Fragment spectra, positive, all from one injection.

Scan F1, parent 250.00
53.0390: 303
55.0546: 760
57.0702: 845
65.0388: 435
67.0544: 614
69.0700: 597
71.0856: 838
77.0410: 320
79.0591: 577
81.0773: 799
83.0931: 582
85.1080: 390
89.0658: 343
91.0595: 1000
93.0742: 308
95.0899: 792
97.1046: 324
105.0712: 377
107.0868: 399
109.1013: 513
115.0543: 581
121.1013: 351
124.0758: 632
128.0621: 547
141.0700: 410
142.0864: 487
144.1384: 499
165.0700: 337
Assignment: Likely siloxane background ion. This scan alone may not settle the call. Confidence 0.93. Eluted at 16.4 min.

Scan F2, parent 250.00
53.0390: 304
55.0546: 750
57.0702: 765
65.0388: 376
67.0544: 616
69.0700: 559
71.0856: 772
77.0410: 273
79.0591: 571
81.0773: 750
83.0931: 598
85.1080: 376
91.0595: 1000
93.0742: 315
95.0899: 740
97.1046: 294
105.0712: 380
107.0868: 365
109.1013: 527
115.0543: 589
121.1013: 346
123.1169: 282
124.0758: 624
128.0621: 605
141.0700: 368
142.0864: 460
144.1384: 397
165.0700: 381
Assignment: Likely siloxane background ion. This scan alone may not settle the call. Confidence 0.93. Eluted at 16.4 min.

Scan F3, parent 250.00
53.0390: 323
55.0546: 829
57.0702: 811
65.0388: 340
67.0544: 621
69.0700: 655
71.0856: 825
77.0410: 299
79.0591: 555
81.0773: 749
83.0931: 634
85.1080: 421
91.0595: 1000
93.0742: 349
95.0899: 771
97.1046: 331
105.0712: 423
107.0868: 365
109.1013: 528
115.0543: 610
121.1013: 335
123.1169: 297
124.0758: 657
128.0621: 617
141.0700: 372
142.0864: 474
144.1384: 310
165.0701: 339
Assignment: Likely siloxane background ion. This scan alone may not settle the call. Confidence 0.93. Eluted at 16.4 min.

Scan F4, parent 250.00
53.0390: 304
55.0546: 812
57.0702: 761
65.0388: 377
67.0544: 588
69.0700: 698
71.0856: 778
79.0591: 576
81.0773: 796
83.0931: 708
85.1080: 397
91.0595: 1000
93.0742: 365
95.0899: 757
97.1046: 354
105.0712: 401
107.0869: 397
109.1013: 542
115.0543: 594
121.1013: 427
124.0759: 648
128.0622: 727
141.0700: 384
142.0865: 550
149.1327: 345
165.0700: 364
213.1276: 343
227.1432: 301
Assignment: Likely siloxane background ion. This scan alone may not settle the call. Confidence 0.93. Eluted at 16.4 min.

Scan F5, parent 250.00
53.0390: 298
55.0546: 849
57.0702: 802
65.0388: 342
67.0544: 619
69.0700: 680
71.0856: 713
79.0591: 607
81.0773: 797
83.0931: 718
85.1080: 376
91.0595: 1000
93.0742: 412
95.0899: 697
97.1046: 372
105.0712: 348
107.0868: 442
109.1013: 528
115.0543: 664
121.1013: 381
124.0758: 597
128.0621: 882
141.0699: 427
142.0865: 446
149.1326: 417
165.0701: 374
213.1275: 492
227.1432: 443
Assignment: Likely siloxane background ion. This scan alone may not settle the call. Confidence 0.93. Eluted at 16.4 min.

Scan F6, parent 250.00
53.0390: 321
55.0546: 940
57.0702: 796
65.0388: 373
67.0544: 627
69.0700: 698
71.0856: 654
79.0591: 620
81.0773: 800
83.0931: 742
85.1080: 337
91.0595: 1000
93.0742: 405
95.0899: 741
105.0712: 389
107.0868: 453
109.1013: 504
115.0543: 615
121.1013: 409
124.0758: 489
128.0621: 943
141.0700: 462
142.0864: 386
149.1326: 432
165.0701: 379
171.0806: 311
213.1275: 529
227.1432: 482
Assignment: Likely siloxane background ion. This scan alone may not settle the call. Confidence 0.93. Eluted at 16.4 min.

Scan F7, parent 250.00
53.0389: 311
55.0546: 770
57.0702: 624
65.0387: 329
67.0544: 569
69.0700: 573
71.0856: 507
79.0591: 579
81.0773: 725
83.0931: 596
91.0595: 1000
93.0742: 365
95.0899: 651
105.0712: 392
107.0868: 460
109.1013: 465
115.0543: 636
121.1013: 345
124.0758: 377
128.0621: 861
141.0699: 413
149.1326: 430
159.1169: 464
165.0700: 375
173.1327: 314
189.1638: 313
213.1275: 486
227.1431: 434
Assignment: Likely siloxane background ion. This scan alone may not settle the call. Confidence 0.93. Eluted at 16.4 min.

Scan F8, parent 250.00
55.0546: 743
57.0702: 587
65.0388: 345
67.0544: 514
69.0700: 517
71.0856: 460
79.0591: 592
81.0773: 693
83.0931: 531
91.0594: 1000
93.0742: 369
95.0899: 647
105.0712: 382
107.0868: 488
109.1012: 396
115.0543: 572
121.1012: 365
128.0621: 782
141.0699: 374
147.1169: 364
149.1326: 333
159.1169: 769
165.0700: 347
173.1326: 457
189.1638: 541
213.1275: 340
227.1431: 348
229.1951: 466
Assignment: Likely siloxane background ion. This scan alone may not settle the call. Confidence 0.93. Eluted at 16.4 min.

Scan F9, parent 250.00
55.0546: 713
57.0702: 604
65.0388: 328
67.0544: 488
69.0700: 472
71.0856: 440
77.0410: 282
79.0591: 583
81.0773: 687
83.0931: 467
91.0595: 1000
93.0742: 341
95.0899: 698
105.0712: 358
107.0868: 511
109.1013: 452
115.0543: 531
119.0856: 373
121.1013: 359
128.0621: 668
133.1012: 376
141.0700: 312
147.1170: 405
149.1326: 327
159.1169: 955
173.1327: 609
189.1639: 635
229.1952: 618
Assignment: Likely siloxane background ion. This scan alone may not settle the call. Confidence 0.93. Eluted at 16.4 min.

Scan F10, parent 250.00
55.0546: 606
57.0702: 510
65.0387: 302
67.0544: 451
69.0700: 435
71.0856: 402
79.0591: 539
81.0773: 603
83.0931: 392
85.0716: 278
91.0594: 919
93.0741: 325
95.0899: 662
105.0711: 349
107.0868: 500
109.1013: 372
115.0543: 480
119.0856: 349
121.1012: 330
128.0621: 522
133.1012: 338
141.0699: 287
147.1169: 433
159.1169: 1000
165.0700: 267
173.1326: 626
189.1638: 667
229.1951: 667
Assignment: Likely siloxane background ion. This scan alone may not settle the call. Confidence 0.93. Eluted at 16.4 min.

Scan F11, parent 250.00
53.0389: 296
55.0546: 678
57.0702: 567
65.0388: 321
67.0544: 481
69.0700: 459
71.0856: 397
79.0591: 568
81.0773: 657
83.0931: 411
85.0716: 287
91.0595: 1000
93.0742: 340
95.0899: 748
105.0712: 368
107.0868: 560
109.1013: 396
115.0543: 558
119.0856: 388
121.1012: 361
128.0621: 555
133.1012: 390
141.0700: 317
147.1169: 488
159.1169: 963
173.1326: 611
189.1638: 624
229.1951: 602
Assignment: Likely siloxane background ion. This scan alone may not settle the call. Confidence 0.93. Eluted at 16.5 min.

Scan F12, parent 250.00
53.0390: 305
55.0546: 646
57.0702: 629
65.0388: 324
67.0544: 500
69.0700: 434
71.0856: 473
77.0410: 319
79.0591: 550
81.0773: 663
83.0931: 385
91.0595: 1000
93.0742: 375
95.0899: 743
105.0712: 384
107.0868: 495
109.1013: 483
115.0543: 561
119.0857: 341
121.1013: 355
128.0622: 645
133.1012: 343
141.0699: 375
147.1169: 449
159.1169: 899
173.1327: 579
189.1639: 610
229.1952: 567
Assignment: Likely siloxane background ion. This scan alone may not settle the call. Confidence 0.93. Eluted at 16.5 min.

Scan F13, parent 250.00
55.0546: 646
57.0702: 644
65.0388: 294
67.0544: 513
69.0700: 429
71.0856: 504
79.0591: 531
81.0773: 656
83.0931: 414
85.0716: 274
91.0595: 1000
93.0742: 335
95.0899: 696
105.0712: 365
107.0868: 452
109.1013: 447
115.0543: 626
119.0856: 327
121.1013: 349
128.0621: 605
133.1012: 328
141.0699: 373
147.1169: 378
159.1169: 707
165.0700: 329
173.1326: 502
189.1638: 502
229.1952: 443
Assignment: Likely siloxane background ion. This scan alone may not settle the call. Confidence 0.93. Eluted at 16.5 min.

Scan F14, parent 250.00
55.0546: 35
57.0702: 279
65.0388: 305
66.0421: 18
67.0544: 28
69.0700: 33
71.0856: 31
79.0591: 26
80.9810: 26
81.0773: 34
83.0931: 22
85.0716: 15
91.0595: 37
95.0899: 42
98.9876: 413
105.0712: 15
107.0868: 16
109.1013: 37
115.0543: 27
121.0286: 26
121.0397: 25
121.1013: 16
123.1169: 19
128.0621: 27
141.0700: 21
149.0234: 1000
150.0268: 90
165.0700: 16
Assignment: Likely metal adduct ion. Confidence 0.56. Eluted at 16.7 min.

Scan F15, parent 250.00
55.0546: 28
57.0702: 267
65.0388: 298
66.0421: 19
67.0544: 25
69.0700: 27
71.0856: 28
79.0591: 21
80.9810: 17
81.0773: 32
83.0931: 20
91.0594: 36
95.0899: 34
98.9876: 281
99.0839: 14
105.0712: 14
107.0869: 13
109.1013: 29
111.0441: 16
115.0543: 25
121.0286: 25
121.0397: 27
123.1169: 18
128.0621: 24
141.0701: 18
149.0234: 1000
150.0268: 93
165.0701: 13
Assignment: Likely metal adduct ion. Confidence 0.56. Eluted at 16.7 min.

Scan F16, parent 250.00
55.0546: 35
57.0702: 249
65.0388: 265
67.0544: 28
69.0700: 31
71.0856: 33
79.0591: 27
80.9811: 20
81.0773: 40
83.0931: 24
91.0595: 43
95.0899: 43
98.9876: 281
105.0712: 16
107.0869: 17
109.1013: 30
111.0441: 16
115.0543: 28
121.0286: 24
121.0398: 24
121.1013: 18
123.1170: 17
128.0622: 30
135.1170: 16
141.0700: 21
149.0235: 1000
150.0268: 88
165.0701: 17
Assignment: Likely metal adduct ion. Confidence 0.56. Eluted at 16.7 min.

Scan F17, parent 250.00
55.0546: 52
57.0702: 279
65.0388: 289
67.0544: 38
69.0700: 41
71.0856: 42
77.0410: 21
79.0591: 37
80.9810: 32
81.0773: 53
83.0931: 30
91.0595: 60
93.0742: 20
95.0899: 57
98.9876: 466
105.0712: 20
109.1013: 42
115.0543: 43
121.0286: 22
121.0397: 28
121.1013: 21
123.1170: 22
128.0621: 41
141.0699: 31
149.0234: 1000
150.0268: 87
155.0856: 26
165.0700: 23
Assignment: Likely metal adduct ion. Confidence 0.56. Eluted at 16.7 min.

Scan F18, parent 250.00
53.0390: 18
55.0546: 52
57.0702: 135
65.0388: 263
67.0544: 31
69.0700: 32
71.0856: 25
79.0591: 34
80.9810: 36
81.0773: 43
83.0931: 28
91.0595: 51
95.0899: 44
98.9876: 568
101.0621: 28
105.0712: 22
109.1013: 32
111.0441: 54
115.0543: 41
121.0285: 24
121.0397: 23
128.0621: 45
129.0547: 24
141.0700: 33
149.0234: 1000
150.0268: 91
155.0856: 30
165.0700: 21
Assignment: Likely metal adduct ion. Confidence 0.56. Eluted at 16.8 min.

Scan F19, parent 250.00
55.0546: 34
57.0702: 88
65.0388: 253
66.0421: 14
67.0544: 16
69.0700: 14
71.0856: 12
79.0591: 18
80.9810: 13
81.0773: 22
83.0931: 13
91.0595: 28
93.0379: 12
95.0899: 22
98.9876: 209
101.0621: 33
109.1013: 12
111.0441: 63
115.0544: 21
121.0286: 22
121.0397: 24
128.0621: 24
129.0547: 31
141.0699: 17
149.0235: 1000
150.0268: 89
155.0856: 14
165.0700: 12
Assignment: Likely metal adduct ion. Confidence 0.56. Eluted at 16.8 min.

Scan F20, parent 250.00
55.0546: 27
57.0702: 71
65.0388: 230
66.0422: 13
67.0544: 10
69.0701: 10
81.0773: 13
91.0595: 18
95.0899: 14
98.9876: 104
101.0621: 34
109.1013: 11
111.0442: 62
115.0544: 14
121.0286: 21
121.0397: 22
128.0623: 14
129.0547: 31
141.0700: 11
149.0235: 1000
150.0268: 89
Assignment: Likely metal adduct ion. Confidence 0.56. Eluted at 16.8 min.

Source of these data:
Source given for the study: Air samples (PM2.5)
Mass spectrometer: Q Exactive HF-X
Preparation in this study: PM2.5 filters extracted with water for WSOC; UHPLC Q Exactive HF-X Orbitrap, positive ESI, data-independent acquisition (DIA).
Material: PM2.5 air particulate
Extract: water (water-soluble organic compounds)
Project: MCOH LC-Orbitrap HRMS ESI+ WSOC Dataset
Tags: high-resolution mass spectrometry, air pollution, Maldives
